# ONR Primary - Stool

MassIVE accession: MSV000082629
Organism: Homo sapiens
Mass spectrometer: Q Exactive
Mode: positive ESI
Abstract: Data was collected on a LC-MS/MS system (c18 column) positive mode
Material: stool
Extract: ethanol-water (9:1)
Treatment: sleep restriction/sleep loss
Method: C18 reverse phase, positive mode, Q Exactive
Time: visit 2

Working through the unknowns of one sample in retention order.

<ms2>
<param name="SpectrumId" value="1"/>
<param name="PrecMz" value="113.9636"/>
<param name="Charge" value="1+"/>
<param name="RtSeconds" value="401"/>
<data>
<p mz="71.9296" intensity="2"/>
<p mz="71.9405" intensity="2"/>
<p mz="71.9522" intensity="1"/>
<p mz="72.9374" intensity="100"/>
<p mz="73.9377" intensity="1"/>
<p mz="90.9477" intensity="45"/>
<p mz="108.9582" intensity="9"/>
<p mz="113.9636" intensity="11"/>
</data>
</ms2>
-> Likely iron adduct ion: FeC2H4NO+. (p = 0.97)

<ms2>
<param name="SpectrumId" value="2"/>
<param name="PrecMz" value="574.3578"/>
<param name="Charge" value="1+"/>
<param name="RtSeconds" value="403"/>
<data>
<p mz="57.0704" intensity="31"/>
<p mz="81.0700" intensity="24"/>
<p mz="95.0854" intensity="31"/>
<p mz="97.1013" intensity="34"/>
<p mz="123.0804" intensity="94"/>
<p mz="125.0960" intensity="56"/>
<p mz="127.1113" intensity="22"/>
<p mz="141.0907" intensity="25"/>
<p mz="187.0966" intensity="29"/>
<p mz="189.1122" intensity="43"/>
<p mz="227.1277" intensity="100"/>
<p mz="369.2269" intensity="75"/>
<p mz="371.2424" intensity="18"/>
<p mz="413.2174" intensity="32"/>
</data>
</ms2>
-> Best ion formula, uncertain: C29H52NO10+.
Assigned peaks: 57.0704: C4H9+; 81.0700: C6H9+; 95.0854: C7H11+; 97.1013: C7H13+; 123.0804: C8H11O+; 125.0960: C8H13O+; 127.1113: C8H15O+; 141.0907: C8H13O2+; 187.0966: C9H15O4+; 189.1122: C9H17O4+; 227.1277: C12H19O4+; 369.2269: C20H33O6+; 371.2424: C20H35O6+; 413.2174: C21H33O8+

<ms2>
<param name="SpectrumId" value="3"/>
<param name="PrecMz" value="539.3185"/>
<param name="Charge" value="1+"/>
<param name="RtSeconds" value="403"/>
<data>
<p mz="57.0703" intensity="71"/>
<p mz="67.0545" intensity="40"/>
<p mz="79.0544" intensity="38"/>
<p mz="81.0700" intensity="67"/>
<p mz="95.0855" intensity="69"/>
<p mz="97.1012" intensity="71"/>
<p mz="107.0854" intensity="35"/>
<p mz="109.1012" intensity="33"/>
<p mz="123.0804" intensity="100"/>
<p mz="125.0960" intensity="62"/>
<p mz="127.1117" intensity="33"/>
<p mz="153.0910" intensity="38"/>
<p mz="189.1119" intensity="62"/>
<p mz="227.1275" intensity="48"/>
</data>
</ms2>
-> Best ion formula, uncertain: C29H47O9+. Another ion of the same compound would help confirm this. (p = 0.71).
Assigned peaks: 57.0703: C4H9+; 67.0545: C5H7+; 79.0544: C6H7+; 81.0700: C6H9+; 95.0855: C7H11+; 97.1012: C7H13+; 107.0854: C8H11+; 109.1012: C8H13+; 123.0804: C8H11O+; 125.0960: C8H13O+; 127.1117: C8H15O+; 153.0910: C9H13O2+; 189.1119: C9H17O4+; 227.1275: C12H19O4+
